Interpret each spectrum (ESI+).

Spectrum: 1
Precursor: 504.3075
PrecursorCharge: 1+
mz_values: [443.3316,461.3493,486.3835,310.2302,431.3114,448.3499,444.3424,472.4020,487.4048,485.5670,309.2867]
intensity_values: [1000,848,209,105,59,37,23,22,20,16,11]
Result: Ion formula C23H48NNaO7P+; adduct and structure open. This scan alone may not settle the call. RT = 26.2 min

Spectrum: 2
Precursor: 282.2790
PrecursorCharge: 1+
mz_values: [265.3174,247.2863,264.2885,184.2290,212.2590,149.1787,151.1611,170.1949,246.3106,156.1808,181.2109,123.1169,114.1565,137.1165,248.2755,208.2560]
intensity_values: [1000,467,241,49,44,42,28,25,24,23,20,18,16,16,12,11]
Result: Best ion formula, uncertain: C18H36NO+. Some main peaks are unassigned, so the spectrum may be mixed. RT = 26.3 min

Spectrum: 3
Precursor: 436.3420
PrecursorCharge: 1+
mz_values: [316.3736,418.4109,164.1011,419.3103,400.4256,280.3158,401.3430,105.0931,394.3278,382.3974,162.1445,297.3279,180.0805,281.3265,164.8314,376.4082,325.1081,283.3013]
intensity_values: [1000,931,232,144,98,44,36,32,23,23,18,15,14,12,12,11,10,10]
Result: Ion formula C26H46NO4+; adduct and structure open. This scan alone may not settle the call. Some main peaks are unassigned, so the spectrum may be mixed. RT = 26.6 min

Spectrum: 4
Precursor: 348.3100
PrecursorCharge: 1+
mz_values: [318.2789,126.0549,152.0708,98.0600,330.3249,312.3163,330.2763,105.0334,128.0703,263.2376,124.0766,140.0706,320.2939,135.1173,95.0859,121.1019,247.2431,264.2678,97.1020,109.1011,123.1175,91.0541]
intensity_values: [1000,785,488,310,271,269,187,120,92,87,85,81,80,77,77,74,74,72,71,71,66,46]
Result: Low-mass fragments fit 135.1173 C10H15+, 124.0766 C7H10NO+, 123.1175 C9H15+, 121.1019 C9H13+, 109.1011 C8H13+, 97.1020 C7H13+, 95.0859 C7H11+. No formula scored well. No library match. RT = 26.6 min

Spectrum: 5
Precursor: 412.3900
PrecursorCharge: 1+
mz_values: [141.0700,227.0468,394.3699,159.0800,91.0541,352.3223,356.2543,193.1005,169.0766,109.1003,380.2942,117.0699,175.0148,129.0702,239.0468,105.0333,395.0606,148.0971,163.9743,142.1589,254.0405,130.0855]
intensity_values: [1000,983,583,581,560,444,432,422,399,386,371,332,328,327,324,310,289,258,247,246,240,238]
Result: Low-mass fragments fit 148.0971 C6H14NO3+, 142.1589 C9H20N+, 141.0700 C11H9+, 129.0702 C10H9+, 117.0699 C9H9+, 109.1003 C8H13+, 91.0541 C7H7+. Often a marker: 91.0541 (benzyl or tropylium); isomers are possible. No formula scored well. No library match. RT = 26.6 min

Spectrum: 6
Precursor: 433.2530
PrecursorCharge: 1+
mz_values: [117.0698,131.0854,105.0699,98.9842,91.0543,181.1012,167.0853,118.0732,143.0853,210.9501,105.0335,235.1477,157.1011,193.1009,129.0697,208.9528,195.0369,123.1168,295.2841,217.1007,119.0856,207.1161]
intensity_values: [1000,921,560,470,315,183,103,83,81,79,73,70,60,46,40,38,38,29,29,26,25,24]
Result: Low-mass fragments fit 157.1011 C12H13+, 143.0853 C11H11+, 131.0854 C10H11+, 117.0698 C9H9+, 105.0699 C8H9+, 91.0543 C7H7+. Often a marker: 91.0543 (benzyl or tropylium); isomers are possible. Formula candidates: C20H37N2O8+ (83% of fragment height). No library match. RT = 27.0 min

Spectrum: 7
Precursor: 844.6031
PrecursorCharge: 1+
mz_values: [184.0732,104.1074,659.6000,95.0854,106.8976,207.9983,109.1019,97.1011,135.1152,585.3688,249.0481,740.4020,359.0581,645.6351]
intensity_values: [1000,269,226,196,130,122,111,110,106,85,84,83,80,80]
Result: Probably PS 40:2, C46H86NO10P, as [M+H]+. RT = 27.1 min.
Annotated peaks: 95.0854: C7H11+ | 97.1011: C7H13+ | 104.1074: C5H14NO+ | 109.1019: C8H13+ | 184.0732: C5H15NO4P+ | 659.6000: C43H79O4+

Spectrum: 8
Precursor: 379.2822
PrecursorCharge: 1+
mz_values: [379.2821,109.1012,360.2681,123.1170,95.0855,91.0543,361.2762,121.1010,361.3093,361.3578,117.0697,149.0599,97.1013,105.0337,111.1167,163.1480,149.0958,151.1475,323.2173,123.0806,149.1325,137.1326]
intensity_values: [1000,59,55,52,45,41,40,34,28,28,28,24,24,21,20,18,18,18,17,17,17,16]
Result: Low-mass fragments fit 163.1480 C12H19+, 151.1475 C11H19+, 149.1325 C11H17+, 137.1326 C10H17+, 123.1170 C9H15+, 123.0806 C8H11O+, 121.1010 C9H13+, 117.0697 C9H9+, 111.1167 C8H15+, 109.1012 C8H13+, 97.1013 C7H13+, 95.0855 C7H11+, 91.0543 C7H7+. Often a marker: 91.0543 (benzyl or tropylium); isomers are possible. No formula scored well. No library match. RT = 27.1 min

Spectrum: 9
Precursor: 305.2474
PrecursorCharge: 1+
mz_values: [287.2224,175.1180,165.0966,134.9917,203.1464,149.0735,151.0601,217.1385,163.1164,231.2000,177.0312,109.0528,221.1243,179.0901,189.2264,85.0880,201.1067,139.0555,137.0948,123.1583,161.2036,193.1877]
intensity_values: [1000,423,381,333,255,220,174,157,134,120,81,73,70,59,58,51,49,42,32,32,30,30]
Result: Ion formula C20H33O2+; adduct and structure open. This scan alone may not settle the call. Some main peaks are unassigned, so the spectrum may be mixed. RT = 27.1 min

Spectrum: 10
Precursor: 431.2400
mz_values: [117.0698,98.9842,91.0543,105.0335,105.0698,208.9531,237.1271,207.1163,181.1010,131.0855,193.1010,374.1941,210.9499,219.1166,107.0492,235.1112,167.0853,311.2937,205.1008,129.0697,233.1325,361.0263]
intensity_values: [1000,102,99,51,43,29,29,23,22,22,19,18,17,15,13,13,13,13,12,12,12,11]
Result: Low-mass fragments fit 117.0698 C9H9+, 91.0543 C7H7+. Formula candidates: C18H40O9P+ (87% of fragment height). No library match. RT = 27.1 min

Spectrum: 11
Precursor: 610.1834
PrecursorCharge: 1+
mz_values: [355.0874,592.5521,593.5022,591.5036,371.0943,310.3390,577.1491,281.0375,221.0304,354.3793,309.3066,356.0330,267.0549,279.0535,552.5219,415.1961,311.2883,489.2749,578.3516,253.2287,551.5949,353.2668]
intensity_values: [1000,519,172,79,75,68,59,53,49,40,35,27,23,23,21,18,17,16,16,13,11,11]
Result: Likely siloxane background ion. This scan alone may not settle the call. RT = 27.2 min

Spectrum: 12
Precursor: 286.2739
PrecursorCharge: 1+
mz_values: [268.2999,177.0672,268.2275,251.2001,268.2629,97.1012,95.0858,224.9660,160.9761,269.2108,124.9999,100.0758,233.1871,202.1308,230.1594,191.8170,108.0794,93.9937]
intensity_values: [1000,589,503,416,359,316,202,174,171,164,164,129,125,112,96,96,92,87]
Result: Best ion formula, uncertain: C17H36NO2+. RT = 27.2 min

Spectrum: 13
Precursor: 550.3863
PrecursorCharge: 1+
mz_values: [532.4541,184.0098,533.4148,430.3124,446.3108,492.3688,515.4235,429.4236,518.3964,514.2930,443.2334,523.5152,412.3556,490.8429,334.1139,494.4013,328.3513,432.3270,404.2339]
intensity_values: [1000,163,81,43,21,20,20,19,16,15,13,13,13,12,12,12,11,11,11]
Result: Best ion formula, uncertain: C28H57NO7P+. Some main peaks are unassigned, so the spectrum may be mixed. RT = 27.3 min

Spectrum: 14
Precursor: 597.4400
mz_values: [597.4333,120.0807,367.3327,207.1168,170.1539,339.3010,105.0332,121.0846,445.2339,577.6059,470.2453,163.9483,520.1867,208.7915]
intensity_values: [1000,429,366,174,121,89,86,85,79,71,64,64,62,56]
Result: Low-mass fragments fit 120.0807 C8H10N+. Often a marker: 120.0807 (phenylalanine immonium); isomers are possible. Formula candidates: C40H57N2O2+ (59% of fragment height). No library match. RT = 27.4 min

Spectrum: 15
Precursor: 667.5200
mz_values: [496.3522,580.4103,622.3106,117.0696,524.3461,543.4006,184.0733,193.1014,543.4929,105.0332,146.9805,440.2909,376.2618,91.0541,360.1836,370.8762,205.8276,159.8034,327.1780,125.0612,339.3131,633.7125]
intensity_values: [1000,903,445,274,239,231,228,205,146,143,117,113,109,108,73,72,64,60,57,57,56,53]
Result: Low-mass fragments fit 117.0696 C9H9+, 91.0541 C7H7+. No formula scored well. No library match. RT = 27.4 min

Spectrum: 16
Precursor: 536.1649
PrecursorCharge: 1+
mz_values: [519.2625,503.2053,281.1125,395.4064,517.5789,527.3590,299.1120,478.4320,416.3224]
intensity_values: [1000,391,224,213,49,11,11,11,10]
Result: Likely siloxane background ion. This scan alone may not settle the call. RT = 27.6 min

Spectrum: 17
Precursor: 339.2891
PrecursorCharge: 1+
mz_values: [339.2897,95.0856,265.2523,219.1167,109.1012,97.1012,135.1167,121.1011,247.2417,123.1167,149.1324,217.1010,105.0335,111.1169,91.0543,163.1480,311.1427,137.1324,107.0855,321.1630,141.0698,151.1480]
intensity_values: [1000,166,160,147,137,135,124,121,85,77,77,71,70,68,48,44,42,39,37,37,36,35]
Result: C21H39O3+; most likely C21H40O4 as [M+H-H2O]+. No structure assigned. Likely class: Glycerolipids. RT = 27.6 min.
Annotated peaks: 91.0543: C7H7+ | 95.0856: C7H11+ | 97.1012: C7H13+ | 105.0335: C7H5O+ | 107.0855: C8H11+ | 109.1012: C8H13+ | 111.1169: C8H15+ | 121.1011: C9H13+ | 123.1167: C9H15+ | 135.1167: C10H15+ | 137.1324: C10H17+ | 149.1324: C11H17+ | 151.1480: C11H19+ | 163.1480: C12H19+ | 247.2417: C18H31+ (loss of C3H8O3) | 265.2523: C18H33O+ (loss of C3H6O2) | 339.2897: C21H39O3+ precursor

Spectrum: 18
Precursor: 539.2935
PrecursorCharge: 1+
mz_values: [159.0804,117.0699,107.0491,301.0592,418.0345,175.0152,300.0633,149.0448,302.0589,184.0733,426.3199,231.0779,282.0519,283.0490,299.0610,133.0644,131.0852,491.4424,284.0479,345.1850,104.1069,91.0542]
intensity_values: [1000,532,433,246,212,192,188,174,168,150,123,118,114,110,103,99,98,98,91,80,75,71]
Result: Low-mass fragments fit 131.0852 C10H11+, 117.0699 C9H9+, 104.1069 C5H14NO+, 91.0542 C7H7+. No formula scored well. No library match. RT = 27.7 min

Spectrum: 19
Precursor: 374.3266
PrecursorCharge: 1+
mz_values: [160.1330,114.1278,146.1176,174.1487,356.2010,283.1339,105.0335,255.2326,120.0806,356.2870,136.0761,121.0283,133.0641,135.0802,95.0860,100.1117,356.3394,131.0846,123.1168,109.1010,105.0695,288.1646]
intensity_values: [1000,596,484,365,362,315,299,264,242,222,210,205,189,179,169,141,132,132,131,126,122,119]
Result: Best ion formula, uncertain: C21H44NO4+. RT = 27.8 min.
Annotated peaks: 95.0860: C7H11+ | 100.1117: C6H14N+ | 105.0335: C7H5O+ | 105.0695: C8H9+ | 109.1010: C8H13+ | 114.1278: C7H16N+ | 120.0806: C8H10N+ | 123.1168: C9H15+ | 131.0846: C10H11+ | 133.0641: C9H9O+ | 135.0802: C9H11O+ | 136.0761: C8H10NO+ | 146.1176: C7H16NO2+ | 160.1330: C8H18NO2+ | 174.1487: C9H20NO2+ | 255.2326: C16H31O2+

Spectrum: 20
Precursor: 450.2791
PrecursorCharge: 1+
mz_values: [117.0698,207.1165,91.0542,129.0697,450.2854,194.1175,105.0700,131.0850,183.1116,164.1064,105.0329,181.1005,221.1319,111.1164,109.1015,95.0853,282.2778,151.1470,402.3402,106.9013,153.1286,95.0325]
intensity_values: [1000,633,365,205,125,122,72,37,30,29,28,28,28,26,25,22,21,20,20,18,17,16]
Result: Low-mass fragments fit 129.0697 C10H9+, 117.0698 C9H9+, 105.0700 C8H9+, 91.0542 C7H7+. Often a marker: 91.0542 (benzyl or tropylium); isomers are possible. No formula scored well. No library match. RT = 27.8 min

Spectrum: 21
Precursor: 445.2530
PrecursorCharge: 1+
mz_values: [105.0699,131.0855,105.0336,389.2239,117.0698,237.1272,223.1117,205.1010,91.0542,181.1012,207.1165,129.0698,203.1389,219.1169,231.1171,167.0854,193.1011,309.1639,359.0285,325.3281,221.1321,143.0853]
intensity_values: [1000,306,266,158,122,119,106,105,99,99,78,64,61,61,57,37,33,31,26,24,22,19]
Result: Low-mass fragments fit 131.0855 C10H11+, 129.0698 C10H9+, 117.0698 C9H9+, 105.0699 C8H9+, 91.0542 C7H7+. Formula candidates: C21H37N2O8+ (89% of fragment height). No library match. RT = 27.8 min

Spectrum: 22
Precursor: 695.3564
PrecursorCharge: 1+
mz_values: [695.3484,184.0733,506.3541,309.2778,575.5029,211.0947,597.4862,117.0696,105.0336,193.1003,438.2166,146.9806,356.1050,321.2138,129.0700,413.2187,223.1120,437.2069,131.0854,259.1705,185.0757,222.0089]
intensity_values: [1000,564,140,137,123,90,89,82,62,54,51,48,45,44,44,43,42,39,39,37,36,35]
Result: Low-mass fragments fit 131.0854 C10H11+, 129.0700 C10H9+, 117.0696 C9H9+. No formula scored well. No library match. RT = 28.0 min

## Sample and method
Source: Homo sapiens
Mass spectrometer: LTQ Orbitrap Velos
Study design: Lipidomics of primary human airway epithelial cells infected with recombinant icMERS-CoV or mock-treated, sampled over a 0 to 48 h time course. The design compares infected with time-matched mock cells to define the host lipid response.
Extract: MPLEx chloroform/methanol, lipid phase
Treatment: icMERS-CoV infection
Time: 12 h
Material: primary human airway epithelial cells
Method: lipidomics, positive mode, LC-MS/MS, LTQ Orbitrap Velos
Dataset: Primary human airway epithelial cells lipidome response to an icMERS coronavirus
